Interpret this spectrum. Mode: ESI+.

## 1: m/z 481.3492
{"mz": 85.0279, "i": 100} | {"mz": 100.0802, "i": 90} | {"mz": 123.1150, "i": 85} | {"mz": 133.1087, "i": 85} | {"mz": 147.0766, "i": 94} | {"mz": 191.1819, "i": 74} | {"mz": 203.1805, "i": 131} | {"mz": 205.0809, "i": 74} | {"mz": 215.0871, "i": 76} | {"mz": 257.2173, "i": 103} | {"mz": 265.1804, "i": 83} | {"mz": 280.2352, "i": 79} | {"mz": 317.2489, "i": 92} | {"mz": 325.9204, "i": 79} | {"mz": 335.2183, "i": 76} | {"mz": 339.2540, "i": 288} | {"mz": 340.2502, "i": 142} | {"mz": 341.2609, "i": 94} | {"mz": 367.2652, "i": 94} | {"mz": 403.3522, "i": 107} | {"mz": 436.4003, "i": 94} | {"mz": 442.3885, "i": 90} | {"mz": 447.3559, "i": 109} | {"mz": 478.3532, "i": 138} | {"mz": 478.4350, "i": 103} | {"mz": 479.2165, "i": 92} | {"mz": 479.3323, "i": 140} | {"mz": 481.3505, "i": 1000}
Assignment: Small ions: 85.0279 C4H5O2+. No formula scored well. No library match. RT = 5.2 min

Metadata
Organism: Homo sapiens
Instrument: maXis
Preparation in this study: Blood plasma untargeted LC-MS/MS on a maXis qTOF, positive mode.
Run details: material: blood plasma; method: LC-MS/MS positive mode maXis; clinical group: before antibiotics; time: 300 min after dosing; treatment: probe drugs (omeprazole, dextromethorphan, caffeine, midazolam)
Title: INN - Drug Metabolism Blood
Repository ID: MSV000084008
